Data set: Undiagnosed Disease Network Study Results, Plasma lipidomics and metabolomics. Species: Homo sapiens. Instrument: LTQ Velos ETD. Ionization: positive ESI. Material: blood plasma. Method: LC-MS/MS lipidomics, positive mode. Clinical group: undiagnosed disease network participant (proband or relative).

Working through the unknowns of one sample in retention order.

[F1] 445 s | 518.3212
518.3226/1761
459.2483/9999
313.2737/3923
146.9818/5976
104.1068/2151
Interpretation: A weak lead: LPC 16:0, C24H50NO7P, [M+Na]+.
Peak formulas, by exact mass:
  104.1068 = C5H14NO+
  146.9818 = C2H5NaO4P+
  313.2737 = C19H37O3+
  459.2483 = C21H41NaO7P+ (C3H9N lost)
  518.3226 = precursor

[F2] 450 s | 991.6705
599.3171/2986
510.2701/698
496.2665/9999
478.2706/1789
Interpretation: The ion is C48H101N2O14P2+. A better scan would help confirm this.

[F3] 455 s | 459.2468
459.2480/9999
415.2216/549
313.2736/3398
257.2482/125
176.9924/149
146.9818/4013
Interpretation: [M+Na]+ of C21H41O7P; a weak lead is C=COP(=O)(O)OCC(O)COC(=O)CCCCCCCCCCCCCCC or something close to it.
Ranked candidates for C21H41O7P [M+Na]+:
  C=COP(=O)(O)OCC(O)COC(=O)CCCCCCCCCCCCCCC: 25%
  CCCCCCCCCCCCCCCC(=O)OCC(O)COP1(=O)OCCO1 (in silico): 10%
  not listed: 65%
Peak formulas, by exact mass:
  146.9818 = C2H5NaO4P+
  313.2736 = C19H37O3+
  415.2216 = C19H37NaO6P+ (C2H4O lost)
  459.2480 = precursor

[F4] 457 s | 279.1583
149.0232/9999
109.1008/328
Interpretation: [M+H]+ of C16H22O4; a weak lead is Dibutyl phthalate, CCCCOC(=O)c1ccccc1C(=O)OCCCC or something close to it. Likely class: Benzene and substituted derivatives.
Ranked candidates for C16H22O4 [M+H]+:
  Dibutyl phthalate, CCCCOC(=O)c1ccccc1C(=O)OCCCC: 52%
  Diisobutyl phthalate, CC(C)COC(=O)c1ccccc1C(=O)OCC(C)C: 7%
  MEHP, CCCCC(CC)COC(=O)c1ccccc1C(=O)O: 5%
  not listed: 36%
Peak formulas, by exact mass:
  149.0232 = C8H5O3+

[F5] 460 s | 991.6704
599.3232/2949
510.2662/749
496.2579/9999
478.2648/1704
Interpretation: The ion is C48H101N2O14P2+. A better scan would help confirm this.
Peak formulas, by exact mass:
  496.2579 = C22H44NO7P2+

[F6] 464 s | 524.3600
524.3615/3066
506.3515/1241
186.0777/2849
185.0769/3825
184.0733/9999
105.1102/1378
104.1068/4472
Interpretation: Tentative composition C26H53NO7P+. The selected precursor is its M+2 isotope peak.

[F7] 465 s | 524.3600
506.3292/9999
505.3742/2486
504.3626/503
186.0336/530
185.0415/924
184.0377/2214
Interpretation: Tentative composition C26H53NO7P+. The selected precursor is its M+2 isotope peak.

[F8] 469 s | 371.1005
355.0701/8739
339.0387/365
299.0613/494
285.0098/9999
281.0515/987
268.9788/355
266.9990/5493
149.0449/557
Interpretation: Reads as siloxane background ion. A better scan would help confirm this.

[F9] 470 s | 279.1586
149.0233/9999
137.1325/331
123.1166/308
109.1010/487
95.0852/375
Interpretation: [M+H]+ of C16H22O4; a weak lead is Dibutyl phthalate, CCCCOC(=O)c1ccccc1C(=O)OCCCC or something close to it. Likely class: Benzene and substituted derivatives.
Ranked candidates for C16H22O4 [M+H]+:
  Dibutyl phthalate, CCCCOC(=O)c1ccccc1C(=O)OCCCC: 51%
  Diisobutyl phthalate, CC(C)COC(=O)c1ccccc1C(=O)OCC(C)C: 7%
  MEHP, CCCCC(CC)COC(=O)c1ccccc1C(=O)O: 5%
  not listed: 37%
Peak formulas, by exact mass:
  109.1010 = C8H13+
  149.0233 = C8H5O3+

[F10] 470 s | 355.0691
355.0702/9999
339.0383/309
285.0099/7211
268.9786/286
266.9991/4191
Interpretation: Reads as siloxane background ion.

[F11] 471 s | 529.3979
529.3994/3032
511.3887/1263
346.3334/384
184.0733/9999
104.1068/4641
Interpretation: Mass differences fit H2O to 511.3887. Formula candidates: C32H53N2O4+ (score 0.79, explains 89%); C25H58N2O7P+ (score 0.19, explains 100%). The first would be C32H52N2O4 as [M+H]+. Under C32H53N2O4+: main product ions: 511.3887 C32H51N2O3+, 104.1068 C5H14NO+.

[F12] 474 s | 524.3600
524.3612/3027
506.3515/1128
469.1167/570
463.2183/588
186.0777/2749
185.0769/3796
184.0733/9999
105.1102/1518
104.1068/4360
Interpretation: The ion is C26H53NO7P+. Likely class: Glycerophospholipids. The selected precursor is its M+2 isotope peak.

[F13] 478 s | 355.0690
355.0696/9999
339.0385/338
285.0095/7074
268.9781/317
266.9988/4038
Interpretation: Reads as siloxane background ion.

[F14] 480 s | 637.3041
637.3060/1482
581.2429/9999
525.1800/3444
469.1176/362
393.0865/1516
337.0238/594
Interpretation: Tentative composition C33H51O8P2+. This ion alone may not settle the call.
Peak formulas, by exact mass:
  337.0238 = C11H15O8P2+
  393.0865 = C15H23O8P2+
  525.1800 = C25H35O8P2+
  581.2429 = C29H43O8P2+ (C4H8 lost)
  637.3060 = precursor

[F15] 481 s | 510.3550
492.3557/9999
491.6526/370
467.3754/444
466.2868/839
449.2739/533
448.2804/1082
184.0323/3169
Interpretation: Tentative composition C25H53NO7P+. A better scan would help confirm this. Much of the strong signal is not assigned to this ion.

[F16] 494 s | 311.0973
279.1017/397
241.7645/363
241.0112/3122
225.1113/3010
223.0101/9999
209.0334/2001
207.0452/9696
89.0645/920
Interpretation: Reads as siloxane background ion. A better scan would help confirm this.

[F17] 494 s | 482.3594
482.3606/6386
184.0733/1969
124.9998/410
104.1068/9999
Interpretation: Likely the lipid LPC O-16:0 (C24H52NO6P, [M+H]+).
Peak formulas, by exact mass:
  104.1068 = C5H14NO+
  124.9998 = C2H6O4P+
  184.0733 = C5H15NO4P+
  482.3606 = precursor

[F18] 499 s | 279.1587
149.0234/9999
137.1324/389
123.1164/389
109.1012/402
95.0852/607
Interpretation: [M+H]+ of C16H22O4; a weak lead is Dibutyl phthalate, CCCCOC(=O)c1ccccc1C(=O)OCCCC or something close to it. Likely class: Benzene and substituted derivatives.
Ranked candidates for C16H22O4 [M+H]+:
  Dibutyl phthalate, CCCCOC(=O)c1ccccc1C(=O)OCCCC: 51%
  Diisobutyl phthalate, CC(C)COC(=O)c1ccccc1C(=O)OCC(C)C: 7%
  MEHP, CCCCC(CC)COC(=O)c1ccccc1C(=O)O: 5%
  not listed: 37%
Peak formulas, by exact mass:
  95.0852 = C7H11+
  109.1012 = C8H13+
  149.0234 = C8H5O3+

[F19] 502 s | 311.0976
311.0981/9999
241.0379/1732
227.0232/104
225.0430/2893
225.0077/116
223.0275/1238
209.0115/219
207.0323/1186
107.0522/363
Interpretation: Reads as siloxane background ion.

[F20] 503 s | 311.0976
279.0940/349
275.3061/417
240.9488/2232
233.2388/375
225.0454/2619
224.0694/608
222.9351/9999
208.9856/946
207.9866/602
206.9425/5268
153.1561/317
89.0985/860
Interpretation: Reads as siloxane background ion. A better scan would help confirm this.

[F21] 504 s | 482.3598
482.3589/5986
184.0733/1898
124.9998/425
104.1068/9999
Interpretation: Likely the lipid LPC O-16:0 (C24H52NO6P, [M+H]+).
Peak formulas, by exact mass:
  104.1068 = C5H14NO+
  124.9998 = C2H6O4P+
  184.0733 = C5H15NO4P+
  482.3589 = precursor

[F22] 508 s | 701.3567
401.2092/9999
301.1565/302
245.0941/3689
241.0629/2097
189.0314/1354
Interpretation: Tentative composition C35H59O10P2+.
Peak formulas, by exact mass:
  189.0314 = C7H10O4P+
  241.0629 = C11H14O4P+
  245.0941 = C11H18O4P+
  401.2092 = C20H34O6P+

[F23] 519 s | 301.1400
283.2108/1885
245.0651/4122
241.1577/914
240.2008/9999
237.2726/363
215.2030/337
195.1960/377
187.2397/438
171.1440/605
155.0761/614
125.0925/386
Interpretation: The ion is C16H22NaO4+. This ion alone may not settle the call.

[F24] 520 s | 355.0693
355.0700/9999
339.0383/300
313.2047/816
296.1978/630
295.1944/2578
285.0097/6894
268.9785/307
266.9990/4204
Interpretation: Reads as siloxane background ion.

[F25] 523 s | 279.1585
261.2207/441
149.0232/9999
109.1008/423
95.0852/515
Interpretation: [M+H]+ of C16H22O4; a weak lead is Dibutyl phthalate, CCCCOC(=O)c1ccccc1C(=O)OCCCC or something close to it. Likely class: Benzene and substituted derivatives.
Ranked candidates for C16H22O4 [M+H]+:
  Dibutyl phthalate, CCCCOC(=O)c1ccccc1C(=O)OCCCC: 52%
  Diisobutyl phthalate, CC(C)COC(=O)c1ccccc1C(=O)OCC(C)C: 7%
  MEHP, CCCCC(CC)COC(=O)c1ccccc1C(=O)O: 5%
  not listed: 36%
Peak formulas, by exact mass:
  95.0852 = C7H11+
  109.1008 = C8H13+
  149.0232 = C8H5O3+
